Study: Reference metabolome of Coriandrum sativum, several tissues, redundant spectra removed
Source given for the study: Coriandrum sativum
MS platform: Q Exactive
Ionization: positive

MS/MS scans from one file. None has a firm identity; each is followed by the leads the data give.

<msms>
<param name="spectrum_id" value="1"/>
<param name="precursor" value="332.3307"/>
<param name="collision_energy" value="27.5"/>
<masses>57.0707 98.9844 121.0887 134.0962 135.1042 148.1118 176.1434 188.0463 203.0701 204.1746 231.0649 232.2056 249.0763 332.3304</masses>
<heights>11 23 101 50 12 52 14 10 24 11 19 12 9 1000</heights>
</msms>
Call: Tentative composition C23H42N+. Likely class: Pyridines and derivatives.
Peak assignments: 57.0707 = C4H9+; 121.0887 = C8H11N+•; 134.0962 = C9H12N+; 135.1042 = C9H13N+•; 148.1118 = C10H14N+; 176.1434 = C12H18N+; 204.1746 = C14H22N+; 232.2056 = C16H26N+; 332.3304 = C23H42N+ precursor

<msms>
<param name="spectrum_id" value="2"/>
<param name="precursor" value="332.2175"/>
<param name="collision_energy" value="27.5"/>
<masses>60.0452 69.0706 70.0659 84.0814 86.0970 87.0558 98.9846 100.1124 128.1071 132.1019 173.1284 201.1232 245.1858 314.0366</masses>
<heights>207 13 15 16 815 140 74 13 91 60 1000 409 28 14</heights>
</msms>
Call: [M+H]+ of C15H29N3O5; a weak lead is Ser-Ile-Leu, CCC(C)C(NC(=O)C(N)CO)C(=O)NC(CC(C)C)C(=O)O or something close to it. Likely class: Carboxylic acids and derivatives.
Peak assignments: 60.0452 = C2H6NO+; 86.0970 = C5H12N+; 87.0558 = C3H7N2O+; 128.1071 = C7H14NO+; 132.1019 = C6H14NO2+; 173.1284 = C8H17N2O2+; 201.1232 = C9H17N2O3+
Chance of each structure for C15H29N3O5 [M+H]+: Ser-Ile-Ile, CCC(C)C(NC(=O)C(NC(=O)C(N)CO)C(C)CC)C(=O)O: 0.16; Ser-Ile-Leu, CCC(C)C(NC(=O)C(N)CO)C(=O)NC(CC(C)C)C(=O)O: 0.10; Ser-Leu-Leu, CC(C)CC(NC(=O)C(CC(C)C)NC(=O)C(N)CO)C(=O)O: 0.04; Ser-Leu-Ile, CCC(C)C(NC(=O)C(CC(C)C)NC(=O)C(N)CO)C(=O)O: 0.04; other: 0.66

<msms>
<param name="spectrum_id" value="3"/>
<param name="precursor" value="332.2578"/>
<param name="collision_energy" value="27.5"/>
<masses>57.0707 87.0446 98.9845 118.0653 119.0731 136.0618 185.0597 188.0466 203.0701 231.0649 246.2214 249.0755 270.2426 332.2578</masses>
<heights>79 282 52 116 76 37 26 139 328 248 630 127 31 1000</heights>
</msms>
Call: Ion C21H34NO2+, likely [M+H]+ of C21H33NO2; structure open.
Peak assignments: 57.0707 = C4H9+; 87.0446 = C4H7O2+; 118.0653 = C8H8N+; 119.0731 = C8H9N+•; 246.2214 = C17H28N+ (loss of C4H6O2); 332.2578 = C21H34NO2+ precursor

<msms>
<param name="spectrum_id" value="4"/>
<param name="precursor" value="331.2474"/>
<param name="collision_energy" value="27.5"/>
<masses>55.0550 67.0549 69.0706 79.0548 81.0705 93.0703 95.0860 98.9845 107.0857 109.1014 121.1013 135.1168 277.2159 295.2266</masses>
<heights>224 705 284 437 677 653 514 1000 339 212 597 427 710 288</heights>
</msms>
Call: Ion C18H35O5+, likely [M+H]+ of C18H34O5; structure open.
Peak assignments: 55.0550 = C4H7+; 67.0549 = C5H7+; 69.0706 = C5H9+; 79.0548 = C6H7+; 81.0705 = C6H9+; 93.0703 = C7H9+; 95.0860 = C7H11+; 107.0857 = C8H11+; 109.1014 = C8H13+; 121.1013 = C9H13+; 135.1168 = C10H15+; 277.2159 = C18H29O2+ (loss of 3 H2O); 295.2266 = C18H31O3+ (loss of 2 H2O)

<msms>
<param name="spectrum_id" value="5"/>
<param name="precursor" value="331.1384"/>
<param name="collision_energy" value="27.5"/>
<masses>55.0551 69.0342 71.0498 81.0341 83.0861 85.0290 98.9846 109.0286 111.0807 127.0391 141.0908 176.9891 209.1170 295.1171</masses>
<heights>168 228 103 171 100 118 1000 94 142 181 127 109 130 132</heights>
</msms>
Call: Composition C15H23O8+; not identified further.
Peak assignments: 55.0551 = C4H7+; 69.0342 = C4H5O+; 71.0498 = C4H7O+; 81.0341 = C5H5O+; 83.0861 = C6H11+; 85.0290 = C4H5O2+; 109.0286 = C6H5O2+; 111.0807 = C7H11O+; 127.0391 = C6H7O3+; 141.0908 = C8H13O2+; 209.1170 = C12H17O3+; 295.1171 = C15H19O6+ (loss of 2 H2O)

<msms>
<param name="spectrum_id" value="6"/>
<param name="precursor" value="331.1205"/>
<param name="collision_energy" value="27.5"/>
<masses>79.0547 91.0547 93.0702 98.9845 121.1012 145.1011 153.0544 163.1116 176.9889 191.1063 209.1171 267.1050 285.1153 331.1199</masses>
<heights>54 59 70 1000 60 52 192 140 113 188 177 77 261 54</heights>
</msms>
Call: Precursor loses CH2O2 to 285.1153. By mass alone: 145.1011 C11H13+, 121.1012 C9H13+, 93.0702 C7H9+, 91.0547 C7H7+, 79.0547 C6H7+.

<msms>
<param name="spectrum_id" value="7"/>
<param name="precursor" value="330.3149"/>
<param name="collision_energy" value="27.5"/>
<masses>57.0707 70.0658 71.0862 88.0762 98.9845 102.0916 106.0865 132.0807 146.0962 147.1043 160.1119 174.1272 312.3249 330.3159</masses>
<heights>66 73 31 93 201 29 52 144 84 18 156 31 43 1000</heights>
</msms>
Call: By mass alone: 160.1119 C11H14N+, 146.0962 C10H12N+, 132.0807 C9H10N+, 106.0865 C4H12NO2+, 102.0916 C5H12NO+, 88.0762 C4H10NO+, 71.0862 C5H11+, 70.0658 C4H8N+. Commonly read as 70.0658 (proline immonium), though other structures fit.

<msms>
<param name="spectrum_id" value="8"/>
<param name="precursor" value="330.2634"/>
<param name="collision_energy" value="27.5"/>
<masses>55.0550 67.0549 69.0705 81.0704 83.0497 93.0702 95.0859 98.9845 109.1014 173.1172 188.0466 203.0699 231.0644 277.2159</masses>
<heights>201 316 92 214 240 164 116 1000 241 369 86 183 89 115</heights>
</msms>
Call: Composition C18H36NO4+; not identified further.
Peak assignments: 55.0550 = C4H7+; 67.0549 = C5H7+; 69.0705 = C5H9+; 81.0704 = C6H9+; 83.0497 = C5H7O+; 93.0702 = C7H9+; 95.0859 = C7H11+; 109.1014 = C8H13+; 173.1172 = C9H17O3+; 277.2159 = C18H29O2+ (loss of 2 H2O + NH3)

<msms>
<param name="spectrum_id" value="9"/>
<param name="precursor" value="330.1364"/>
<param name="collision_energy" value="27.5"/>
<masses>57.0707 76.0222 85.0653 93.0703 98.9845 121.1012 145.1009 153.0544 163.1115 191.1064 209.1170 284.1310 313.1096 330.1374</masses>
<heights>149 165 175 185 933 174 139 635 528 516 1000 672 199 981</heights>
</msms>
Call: Ion C15H24NO5S+, likely [M+H]+ of C15H23NO5S; structure open. Likely class: Carboxylic acids and derivatives.
Peak assignments: 57.0707 = C4H9+; 76.0222 = C2H6NS+; 85.0653 = C5H9O+; 93.0703 = C7H9+; 121.1012 = C9H13+; 145.1009 = C11H13+; 153.0544 = C8H9O3+; 163.1115 = C11H15O+; 191.1064 = C12H15O2+; 209.1170 = C12H17O3+; 284.1310 = C14H22NO3S+ (loss of CH2O2); 313.1096 = C15H21O5S+ (loss of NH3); 330.1374 = C15H24NO5S+ precursor

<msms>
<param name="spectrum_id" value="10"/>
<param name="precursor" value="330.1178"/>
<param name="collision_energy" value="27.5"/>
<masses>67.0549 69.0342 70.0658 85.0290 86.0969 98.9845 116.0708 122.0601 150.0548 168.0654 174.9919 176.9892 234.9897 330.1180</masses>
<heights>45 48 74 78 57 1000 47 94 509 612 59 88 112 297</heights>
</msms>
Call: Ion C14H20NO8+, likely [M+H]+ of C14H19NO8; structure open.
Peak assignments: 67.0549 = C5H7+; 69.0342 = C4H5O+; 70.0658 = C4H8N+; 85.0290 = C4H5O2+; 86.0969 = C5H12N+; 116.0708 = C5H10NO2+; 122.0601 = C7H8NO+; 150.0548 = C8H8NO2+; 168.0654 = C8H10NO3+; 330.1180 = C14H20NO8+ precursor
Chance of each structure for C14H19NO8 [M+H]+: Lithospermoside, N#CC=C1C=CC(O)C(O)C1OC1OC(CO)C(O)C(O)C1O: 0.11; Cc1ncc(COC2OC(CO)C(O)C(O)C2O)c(C=O)c1O (in silico): 0.05; other: 0.84

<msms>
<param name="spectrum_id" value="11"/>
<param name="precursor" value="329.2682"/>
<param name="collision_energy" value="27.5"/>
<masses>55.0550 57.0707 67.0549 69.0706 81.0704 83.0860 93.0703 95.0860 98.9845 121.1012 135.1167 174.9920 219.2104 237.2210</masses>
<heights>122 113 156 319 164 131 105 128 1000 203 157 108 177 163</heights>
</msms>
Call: Composition C19H37O4+; not identified further. Likely class: Glycerolipids.
Peak assignments: 55.0550 = C4H7+; 57.0707 = C4H9+; 67.0549 = C5H7+; 69.0706 = C5H9+; 81.0704 = C6H9+; 83.0860 = C6H11+; 93.0703 = C7H9+; 95.0860 = C7H11+; 121.1012 = C9H13+; 135.1167 = C10H15+; 219.2104 = C16H27+; 237.2210 = C16H29O+ (loss of C3H8O3)

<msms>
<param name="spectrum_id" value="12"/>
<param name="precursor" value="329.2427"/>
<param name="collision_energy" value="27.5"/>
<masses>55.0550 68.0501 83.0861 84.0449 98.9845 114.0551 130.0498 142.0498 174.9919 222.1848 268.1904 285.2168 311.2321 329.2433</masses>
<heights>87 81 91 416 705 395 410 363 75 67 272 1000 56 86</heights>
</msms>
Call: Ion C17H33N2O4+, likely [M+H]+ of C17H32N2O4; structure open. Likely class: Carboxylic acids and derivatives.
Peak assignments: 55.0550 = C4H7+; 68.0501 = C4H6N+; 83.0861 = C6H11+; 84.0449 = C4H6NO+; 114.0551 = C5H8NO2+; 130.0498 = C5H8NO3+; 142.0498 = C6H8NO3+; 222.1848 = C14H24NO+; 268.1904 = C15H26NO3+ (loss of C2H7NO); 285.2168 = C15H29N2O3+ (loss of C2H4O); 311.2321 = C17H31N2O3+ (loss of H2O); 329.2433 = C17H33N2O4+ precursor

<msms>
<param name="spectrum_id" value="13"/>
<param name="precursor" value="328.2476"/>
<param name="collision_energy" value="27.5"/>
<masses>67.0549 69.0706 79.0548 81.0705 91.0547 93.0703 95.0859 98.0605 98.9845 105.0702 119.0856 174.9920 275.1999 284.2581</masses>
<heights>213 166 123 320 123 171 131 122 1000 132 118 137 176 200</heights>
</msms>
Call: Ion C18H34NO4+, likely [M+NH4]+ of C18H30O4; structure open.
Peak assignments: 67.0549 = C5H7+; 69.0706 = C5H9+; 79.0548 = C6H7+; 81.0705 = C6H9+; 91.0547 = C7H7+; 93.0703 = C7H9+; 95.0859 = C7H11+; 105.0702 = C8H9+; 119.0856 = C9H11+; 275.1999 = C18H27O2+ (loss of 2 H2O + NH3); 284.2581 = C17H34NO2+ (loss of CO2)

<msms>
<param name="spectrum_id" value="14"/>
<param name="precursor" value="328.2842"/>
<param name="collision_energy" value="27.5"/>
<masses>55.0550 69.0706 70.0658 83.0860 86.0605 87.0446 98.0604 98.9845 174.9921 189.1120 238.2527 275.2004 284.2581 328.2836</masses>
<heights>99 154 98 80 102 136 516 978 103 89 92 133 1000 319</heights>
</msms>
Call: Tentative composition C19H38NO3+.
Peak assignments: 55.0550 = C4H7+; 69.0706 = C5H9+; 70.0658 = C4H8N+; 83.0860 = C6H11+; 86.0605 = C4H8NO+; 87.0446 = C4H7O2+; 98.0604 = C5H8NO+; 238.2527 = C16H32N+ (loss of C3H6O3); 284.2581 = C17H34NO2+ (loss of C2H4O); 328.2836 = C19H38NO3+ precursor

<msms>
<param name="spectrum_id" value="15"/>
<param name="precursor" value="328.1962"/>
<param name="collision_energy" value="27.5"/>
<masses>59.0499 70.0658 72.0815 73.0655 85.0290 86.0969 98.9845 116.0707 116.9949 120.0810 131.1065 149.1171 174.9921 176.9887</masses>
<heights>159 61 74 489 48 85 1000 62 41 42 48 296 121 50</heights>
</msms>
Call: Ion C13H30NO8+, likely [M+NH4]+ of C13H26O8; structure open. Some main peaks are unassigned, so the spectrum may be mixed.

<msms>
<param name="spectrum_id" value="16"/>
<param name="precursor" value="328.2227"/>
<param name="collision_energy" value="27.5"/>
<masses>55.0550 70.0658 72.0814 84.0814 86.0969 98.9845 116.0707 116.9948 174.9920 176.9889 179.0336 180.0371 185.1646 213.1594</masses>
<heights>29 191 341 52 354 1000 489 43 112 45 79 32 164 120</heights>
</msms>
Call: Composition C16H30N3O4+; not identified further. Likely class: Carboxylic acids and derivatives.
Peak assignments: 70.0658 = C4H8N+; 72.0814 = C4H10N+; 84.0814 = C5H10N+; 86.0969 = C5H12N+; 116.0707 = C5H10NO2+; 179.0336 = C9H7O4+; 185.1646 = C10H21N2O+; 213.1594 = C11H21N2O2+

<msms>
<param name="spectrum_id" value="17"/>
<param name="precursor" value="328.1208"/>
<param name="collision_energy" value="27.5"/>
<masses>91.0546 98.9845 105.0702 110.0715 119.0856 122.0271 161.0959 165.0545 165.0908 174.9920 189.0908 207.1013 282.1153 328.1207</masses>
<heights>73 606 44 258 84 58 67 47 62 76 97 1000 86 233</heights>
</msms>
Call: Tentative composition C15H22NO5S+. Likely class: Carboxylic acids and derivatives.
Peak assignments: 91.0546 = C7H7+; 105.0702 = C8H9+; 119.0856 = C9H11+; 122.0271 = C3H8NO2S+; 161.0959 = C11H13O+; 165.0545 = C9H9O3+; 165.0908 = C10H13O2+; 189.0908 = C12H13O2+; 207.1013 = C12H15O3+; 282.1153 = C14H20NO3S+ (loss of CH2O2); 328.1207 = C15H22NO5S+ precursor

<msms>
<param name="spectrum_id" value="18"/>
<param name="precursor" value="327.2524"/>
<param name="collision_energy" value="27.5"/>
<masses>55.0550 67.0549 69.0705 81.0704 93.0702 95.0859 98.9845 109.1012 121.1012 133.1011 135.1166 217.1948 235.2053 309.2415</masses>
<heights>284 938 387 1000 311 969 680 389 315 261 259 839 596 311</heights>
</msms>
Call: Tentatively the lipid MG 16:2 (C19H34O4, [M+H]+).
Peak assignments: 55.0550 = C4H7+; 67.0549 = C5H7+; 69.0705 = C5H9+; 81.0704 = C6H9+; 93.0702 = C7H9+; 95.0859 = C7H11+; 109.1012 = C8H13+; 121.1012 = C9H13+; 133.1011 = C10H13+; 135.1166 = C10H15+; 217.1948 = C16H25+; 235.2053 = C16H27O+ (loss of C3H8O3); 309.2415 = C19H33O3+ (loss of H2O)

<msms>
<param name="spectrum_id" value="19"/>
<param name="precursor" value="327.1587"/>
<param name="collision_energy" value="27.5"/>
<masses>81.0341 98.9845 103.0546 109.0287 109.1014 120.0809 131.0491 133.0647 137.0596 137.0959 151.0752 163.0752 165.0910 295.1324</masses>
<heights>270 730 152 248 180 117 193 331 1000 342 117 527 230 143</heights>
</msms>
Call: Precursor loses CH4O to 295.1324. By mass alone: 120.0809 C8H10N+, 109.1014 C8H13+, 109.0287 C6H5O2+, 103.0546 C8H7+, 81.0341 C5H5O+.

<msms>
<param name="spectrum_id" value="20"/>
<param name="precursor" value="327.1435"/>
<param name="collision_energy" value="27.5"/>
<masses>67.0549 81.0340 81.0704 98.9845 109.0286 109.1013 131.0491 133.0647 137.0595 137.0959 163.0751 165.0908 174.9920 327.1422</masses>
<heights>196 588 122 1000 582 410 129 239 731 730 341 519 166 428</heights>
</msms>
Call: Tentative composition C16H23O7+. The call may need more than this one scan.
Peak assignments: 67.0549 = C5H7+; 81.0340 = C5H5O+; 81.0704 = C6H9+; 109.0286 = C6H5O2+; 109.1013 = C8H13+; 131.0491 = C9H7O+; 133.0647 = C9H9O+; 137.0595 = C8H9O2+; 137.0959 = C9H13O+; 163.0751 = C10H11O2+; 165.0908 = C10H13O2+; 327.1422 = C16H23O7+ precursor

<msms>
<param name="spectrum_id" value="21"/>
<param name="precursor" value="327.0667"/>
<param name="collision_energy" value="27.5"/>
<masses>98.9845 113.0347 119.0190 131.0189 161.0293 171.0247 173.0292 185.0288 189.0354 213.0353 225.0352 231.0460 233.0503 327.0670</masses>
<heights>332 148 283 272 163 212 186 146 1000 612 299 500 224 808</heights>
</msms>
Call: By mass alone: 113.0347 C4H5N2O2+.

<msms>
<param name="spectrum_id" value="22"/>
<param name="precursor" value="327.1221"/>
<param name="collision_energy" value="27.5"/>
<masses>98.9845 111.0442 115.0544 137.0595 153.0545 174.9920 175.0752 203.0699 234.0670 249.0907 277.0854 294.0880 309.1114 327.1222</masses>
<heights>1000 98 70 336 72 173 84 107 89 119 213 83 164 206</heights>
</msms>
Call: Composition C19H19O5+; not identified further. Some main peaks are unassigned, so the spectrum may be mixed.

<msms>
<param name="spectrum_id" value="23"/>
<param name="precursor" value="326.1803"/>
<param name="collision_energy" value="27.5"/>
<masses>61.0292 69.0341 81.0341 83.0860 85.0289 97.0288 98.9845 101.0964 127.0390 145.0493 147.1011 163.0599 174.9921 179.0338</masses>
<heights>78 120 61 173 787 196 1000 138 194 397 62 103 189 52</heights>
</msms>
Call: Ion C13H28NO8+, likely [M+NH4]+ of C13H24O8; structure open.
Peak assignments: 61.0292 = C2H5O2+; 69.0341 = C4H5O+; 81.0341 = C5H5O+; 83.0860 = C6H11+; 85.0289 = C4H5O2+; 97.0288 = C5H5O2+; 101.0964 = C6H13O+; 127.0390 = C6H7O3+; 145.0493 = C6H9O4+; 147.1011 = C7H15O3+; 163.0599 = C6H11O5+; 179.0338 = C9H7O4+

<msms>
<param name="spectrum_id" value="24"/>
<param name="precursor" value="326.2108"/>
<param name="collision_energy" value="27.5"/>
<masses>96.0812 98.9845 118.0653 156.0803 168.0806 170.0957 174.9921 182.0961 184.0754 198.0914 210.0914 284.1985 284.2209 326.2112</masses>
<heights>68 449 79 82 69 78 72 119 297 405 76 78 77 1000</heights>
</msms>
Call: By mass alone: 118.0653 C8H8N+, 96.0812 C6H10N+.

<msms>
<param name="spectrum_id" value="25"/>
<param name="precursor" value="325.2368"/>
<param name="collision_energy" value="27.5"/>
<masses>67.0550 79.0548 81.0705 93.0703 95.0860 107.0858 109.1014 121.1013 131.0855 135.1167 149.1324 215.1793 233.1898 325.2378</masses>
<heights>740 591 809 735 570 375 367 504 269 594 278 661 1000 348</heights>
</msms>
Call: Likely the lipid MG 16:3 (C19H32O4, [M+H]+).
Peak assignments: 67.0550 = C5H7+; 79.0548 = C6H7+; 81.0705 = C6H9+; 93.0703 = C7H9+; 95.0860 = C7H11+; 107.0858 = C8H11+; 109.1014 = C8H13+; 121.1013 = C9H13+; 131.0855 = C10H11+; 135.1167 = C10H15+; 149.1324 = C11H17+; 215.1793 = C16H23+; 233.1898 = C16H25O+ (loss of C3H8O3); 325.2378 = C19H33O4+ precursor

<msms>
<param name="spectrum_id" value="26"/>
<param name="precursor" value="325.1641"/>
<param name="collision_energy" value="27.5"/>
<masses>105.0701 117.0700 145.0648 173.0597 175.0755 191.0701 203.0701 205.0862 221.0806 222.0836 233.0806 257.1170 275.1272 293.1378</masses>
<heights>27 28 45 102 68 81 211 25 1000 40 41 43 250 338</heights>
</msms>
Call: Tentative formulas, best first: C17H25O6+ (77% of fragment height). Top candidate: [M+H]+ of C17H24O6. If C17H25O6+: fragments: 293.1378 C16H21O5+, 275.1272 C16H19O4+, 257.1170 C16H17O3+, 221.0806 C12H13O4+, 191.0701 C11H11O3+, 175.0755 C11H11O2+, 173.0597 C11H9O2+, 145.0648 C10H9O+. Precursor loses CH4O to 293.1378.

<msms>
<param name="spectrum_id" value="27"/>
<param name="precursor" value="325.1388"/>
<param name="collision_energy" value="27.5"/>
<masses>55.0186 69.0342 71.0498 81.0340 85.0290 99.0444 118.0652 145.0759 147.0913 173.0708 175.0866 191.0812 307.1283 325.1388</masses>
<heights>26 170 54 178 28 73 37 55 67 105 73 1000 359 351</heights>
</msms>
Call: [M+H]+ of C15H20N2O6, probably Quinoxalinedione + 2Methyl +, Cc1cc2[nH]c(=O)c(=O)n(CC(O)C(O)C(O)CO)c2cc1C. Likely class: Diazanaphthalenes.
Peak assignments: 69.0342 = C4H5O+; 71.0498 = C4H7O+; 81.0340 = C5H5O+; 99.0444 = C5H7O2+; 145.0759 = C9H9N2+; 147.0913 = C9H11N2+; 173.0708 = C10H9N2O+; 175.0866 = C10H11N2O+; 191.0812 = C10H11N2O2+ (*n1c(=O)c(=O)[nH]c2cc(C)c(C)cc21); 307.1283 = C15H19N2O5+ (loss of H2O); 325.1388 = C15H21N2O6+ precursor
Chance of each structure for C15H20N2O6 [M+H]+: Quinoxalinedione + 2Methyl +, Cc1cc2[nH]c(=O)c(=O)n(CC(O)C(O)C(O)CO)c2cc1C: 0.83; other: 0.17

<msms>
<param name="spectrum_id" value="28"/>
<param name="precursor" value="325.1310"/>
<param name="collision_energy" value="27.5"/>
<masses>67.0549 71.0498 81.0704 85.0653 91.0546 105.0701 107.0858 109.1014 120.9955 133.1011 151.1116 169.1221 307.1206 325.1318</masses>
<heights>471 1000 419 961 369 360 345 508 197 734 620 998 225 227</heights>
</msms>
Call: Tentative formulas, best first: C13H25O7S+ (97% of fragment height); C15H22N2O4P+ (97% of fragment height). Top candidate: [M+H]+ of C13H24O7S. If C13H25O7S+: fragment formulas: 307.1206 C13H23O6S+, 169.1221 C10H17O2+, 151.1116 C10H15O+, 133.1011 C10H13+, 120.9955 C3H5O3S+, 109.1014 C8H13+, 107.0858 C8H11+, 105.0701 C8H9+, 91.0546 C7H7+, 85.0653 C5H9O+, 81.0704 C6H9+, 71.0498 C4H7O+, 67.0549 C5H7+. Precursor loses H2O to 307.1206.

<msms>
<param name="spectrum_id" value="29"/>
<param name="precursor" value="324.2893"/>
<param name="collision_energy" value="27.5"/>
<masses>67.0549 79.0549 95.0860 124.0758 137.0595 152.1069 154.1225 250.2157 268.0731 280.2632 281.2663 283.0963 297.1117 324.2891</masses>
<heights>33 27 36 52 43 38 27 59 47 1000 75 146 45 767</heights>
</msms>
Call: Tentative formulas, best first: C20H38NO2+ (62% of fragment height). Top candidate: [M+H]+ of C20H37NO2. If C20H38NO2+: fragments: 280.2632 C18H34NO+, 137.0595 C8H9O2+, 124.0758 C7H10NO+.
